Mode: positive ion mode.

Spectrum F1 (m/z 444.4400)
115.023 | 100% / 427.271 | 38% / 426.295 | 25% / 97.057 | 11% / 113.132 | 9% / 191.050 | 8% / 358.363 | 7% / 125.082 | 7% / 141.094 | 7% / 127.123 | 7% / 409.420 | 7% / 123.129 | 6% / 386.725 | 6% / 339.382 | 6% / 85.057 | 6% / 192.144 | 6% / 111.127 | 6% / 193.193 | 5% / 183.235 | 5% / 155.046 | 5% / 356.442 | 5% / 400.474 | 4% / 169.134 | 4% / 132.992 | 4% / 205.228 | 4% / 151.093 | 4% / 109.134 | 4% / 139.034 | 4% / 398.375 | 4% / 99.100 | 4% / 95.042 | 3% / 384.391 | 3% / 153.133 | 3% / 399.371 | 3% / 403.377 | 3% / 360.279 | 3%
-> Ion formula probably C27H58NO3+. Some main peaks are unassigned, so the spectrum may be mixed. Retention 48.4 min.

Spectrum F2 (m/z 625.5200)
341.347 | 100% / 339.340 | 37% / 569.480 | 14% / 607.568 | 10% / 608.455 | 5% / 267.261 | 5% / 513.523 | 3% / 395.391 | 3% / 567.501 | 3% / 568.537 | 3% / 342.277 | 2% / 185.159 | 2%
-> Ion formula C41H69O4+; adduct and structure open. A better scan would help confirm this. Some main peaks are unassigned, so the spectrum may be mixed. Retention 48.4 min.

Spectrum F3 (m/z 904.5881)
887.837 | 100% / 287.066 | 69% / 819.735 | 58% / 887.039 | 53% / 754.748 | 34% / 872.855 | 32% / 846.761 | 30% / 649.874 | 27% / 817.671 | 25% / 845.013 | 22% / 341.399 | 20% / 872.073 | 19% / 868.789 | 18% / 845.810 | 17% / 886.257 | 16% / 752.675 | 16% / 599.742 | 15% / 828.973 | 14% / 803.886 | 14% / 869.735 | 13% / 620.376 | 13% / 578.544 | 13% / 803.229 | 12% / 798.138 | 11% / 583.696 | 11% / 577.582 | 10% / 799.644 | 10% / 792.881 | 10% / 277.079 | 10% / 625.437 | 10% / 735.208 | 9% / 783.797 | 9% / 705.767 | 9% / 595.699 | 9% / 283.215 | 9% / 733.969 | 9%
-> Ion formula probably C47H87NO13P+. Some main peaks are unassigned, so the spectrum may be mixed. Retention 48.5 min.

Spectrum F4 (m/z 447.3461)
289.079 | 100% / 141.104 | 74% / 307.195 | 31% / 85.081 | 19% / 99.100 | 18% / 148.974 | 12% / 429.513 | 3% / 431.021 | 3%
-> Ion formula probably C28H47O4+. Some main peaks are unassigned, so the spectrum may be mixed. Retention 48.5 min.

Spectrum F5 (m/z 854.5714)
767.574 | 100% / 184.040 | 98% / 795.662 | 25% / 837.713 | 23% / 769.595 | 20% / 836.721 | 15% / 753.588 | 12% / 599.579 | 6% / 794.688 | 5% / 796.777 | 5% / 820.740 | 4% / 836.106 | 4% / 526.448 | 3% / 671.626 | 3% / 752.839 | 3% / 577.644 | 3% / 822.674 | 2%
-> A weak lead: PC 42:9;O, C50H82NO9P, [M+H-H2O]+. A better scan would help confirm this. Estimated probability 0.60. Retention 48.6 min.
Annotated peaks: 767.574 C48H80O5P+ loss of C2HNO3; 184.040 C11H6NO2+

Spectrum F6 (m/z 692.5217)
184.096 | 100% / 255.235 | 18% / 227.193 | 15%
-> Ion formula probably C37H75NO8P+. Class: Glycerophospholipids. Estimated probability 0.62. Retention 48.7 min.
Annotated peaks: 184.096 C9H14NO3+

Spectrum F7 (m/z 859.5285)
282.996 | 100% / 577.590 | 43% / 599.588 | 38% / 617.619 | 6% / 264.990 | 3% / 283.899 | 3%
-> Ion formula probably C43H81NaO13P+. A better scan would help confirm this. Estimated probability 0.71. Retention 48.8 min.
Annotated peaks: 577.590 C39H77O2+

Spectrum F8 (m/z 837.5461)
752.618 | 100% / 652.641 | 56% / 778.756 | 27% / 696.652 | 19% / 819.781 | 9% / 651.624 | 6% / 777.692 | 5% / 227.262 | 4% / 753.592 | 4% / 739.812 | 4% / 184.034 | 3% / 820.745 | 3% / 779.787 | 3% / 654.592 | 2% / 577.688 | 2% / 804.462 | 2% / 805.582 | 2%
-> Ion formula probably C43H82O13P+. This ion alone may not settle the call. Some main peaks are unassigned, so the spectrum may be mixed. Retention 48.8 min.

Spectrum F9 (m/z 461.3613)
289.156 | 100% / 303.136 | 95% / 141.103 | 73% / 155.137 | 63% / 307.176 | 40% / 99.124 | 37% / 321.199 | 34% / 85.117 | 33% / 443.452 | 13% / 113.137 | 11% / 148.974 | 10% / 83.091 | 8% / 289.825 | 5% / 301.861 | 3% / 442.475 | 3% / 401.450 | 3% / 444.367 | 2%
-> Ion formula C29H49O4+; adduct and structure open. A better scan would help confirm this. Some main peaks are unassigned, so the spectrum may be mixed. Retention 48.9 min.

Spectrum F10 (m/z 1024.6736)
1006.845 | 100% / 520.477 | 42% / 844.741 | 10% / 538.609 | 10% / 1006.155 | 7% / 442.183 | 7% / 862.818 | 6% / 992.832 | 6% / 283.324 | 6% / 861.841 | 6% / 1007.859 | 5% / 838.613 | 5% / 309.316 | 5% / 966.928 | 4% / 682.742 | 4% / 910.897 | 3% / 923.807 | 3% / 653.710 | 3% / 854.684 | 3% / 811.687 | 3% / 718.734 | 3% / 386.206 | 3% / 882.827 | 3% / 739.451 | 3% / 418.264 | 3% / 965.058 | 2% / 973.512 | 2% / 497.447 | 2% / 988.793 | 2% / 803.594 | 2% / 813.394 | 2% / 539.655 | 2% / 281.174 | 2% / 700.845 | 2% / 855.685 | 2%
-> Ion formula probably C52H98NO18+. This ion alone may not settle the call. Some main peaks are unassigned, so the spectrum may be mixed. Retention 48.9 min.

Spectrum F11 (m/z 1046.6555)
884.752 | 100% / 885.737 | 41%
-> Ion formula probably C52H97NNaO18+. A better scan would help confirm this. Retention 49.0 min.

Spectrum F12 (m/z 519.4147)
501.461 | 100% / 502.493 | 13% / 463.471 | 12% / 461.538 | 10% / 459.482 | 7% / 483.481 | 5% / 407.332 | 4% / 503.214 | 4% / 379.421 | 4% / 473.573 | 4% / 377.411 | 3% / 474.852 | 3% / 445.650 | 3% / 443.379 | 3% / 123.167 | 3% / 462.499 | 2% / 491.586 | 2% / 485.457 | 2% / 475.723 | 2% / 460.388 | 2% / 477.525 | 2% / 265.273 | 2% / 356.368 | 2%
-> Ion formula probably C31H55N2O4+. A better scan would help confirm this. Some main peaks are unassigned, so the spectrum may be mixed. Retention 49.1 min.

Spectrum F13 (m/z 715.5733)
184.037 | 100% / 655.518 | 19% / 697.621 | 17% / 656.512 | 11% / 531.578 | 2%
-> Ion formula probably C40H80N2O6P+. Estimated probability 0.69. Retention 49.1 min.
Annotated peaks: 655.518 C37H72N2O5P+ loss of C3H8O; 184.037 C4H11NO5P+

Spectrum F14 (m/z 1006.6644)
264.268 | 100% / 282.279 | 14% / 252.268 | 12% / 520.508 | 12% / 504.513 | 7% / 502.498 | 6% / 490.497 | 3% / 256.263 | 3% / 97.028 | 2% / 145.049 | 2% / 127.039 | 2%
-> Tentatively iGb3Cer d18:1/16:0, CCCCCCCCCCCCCC=CC(O)C(COC1OC(CO)C(OC2OC(CO)C(O)C(OC3OC(CO)C(O)C(O)C3O)C2O)C(O)C1O)NC(=O)CCCCCCCCCCCCCCC or a related isomer (C52H97NO18, [M+H-H2O]+). Estimated probability 0.53. Retention 49.2 min.
Possible structures for C52H97NO18 [M+H-H2O]+ (probability): 24% CCCCCCCCCCCCCC=CC(O)C(COC1OC(CO)C(OC2OC(CO)C(OC3OC(CO)C(O)C(O)C3O)C(O)C2O)C(O)C1O)NC(=O)CCCCCCCCCCCCCCC; 6% iGb3Cer d18:1/16:0, CCCCCCCCCCCCCC=CC(O)C(COC1OC(CO)C(OC2OC(CO)C(O)C(OC3OC(CO)C(O)C(O)C3O)C2O)C(O)C1O)NC(=O)CCCCCCCCCCCCCCC; 4% CCCCCCCCCCCCCC=CC(O)C(COC1OC(COC2OC(COC3OC(CO)C(O)C(O)C3O)C(O)C(O)C2O)C(O)C(O)C1O)NC(=O)CCCCCCCCCCCCCCC; 66% other
Annotated peaks: 504.513 C34H66NO+; 502.498 C34H64NO+; 282.279 C18H36NO+; 264.268 C18H34N+; 252.268 C17H34N+

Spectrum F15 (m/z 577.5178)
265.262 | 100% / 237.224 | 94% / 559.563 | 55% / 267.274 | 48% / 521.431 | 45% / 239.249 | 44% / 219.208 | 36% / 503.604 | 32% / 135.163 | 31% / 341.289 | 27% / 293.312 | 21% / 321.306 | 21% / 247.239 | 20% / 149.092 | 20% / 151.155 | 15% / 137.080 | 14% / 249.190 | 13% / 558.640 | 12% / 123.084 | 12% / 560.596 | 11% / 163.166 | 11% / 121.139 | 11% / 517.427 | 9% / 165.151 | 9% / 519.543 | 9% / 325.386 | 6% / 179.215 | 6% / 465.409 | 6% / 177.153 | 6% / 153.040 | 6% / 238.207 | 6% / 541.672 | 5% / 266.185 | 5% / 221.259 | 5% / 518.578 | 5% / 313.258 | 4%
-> Ion formula probably C37H69O4+. Some main peaks are unassigned, so the spectrum may be mixed. Retention 49.5 min.

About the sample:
Source: Homo sapiens
Instrument: LTQ Orbitrap Velos
Preparation in this study: MPLEx chloroform/methanol extraction of cells, lipid (organic) phase dried; LC-MS/MS lipidomics in positive mode on a C18 HSS T3 column, LTQ Orbitrap Velos.
Time: 48 h
Treatment: icMERS-CoV infection
Material: primary lung fibroblasts
Method: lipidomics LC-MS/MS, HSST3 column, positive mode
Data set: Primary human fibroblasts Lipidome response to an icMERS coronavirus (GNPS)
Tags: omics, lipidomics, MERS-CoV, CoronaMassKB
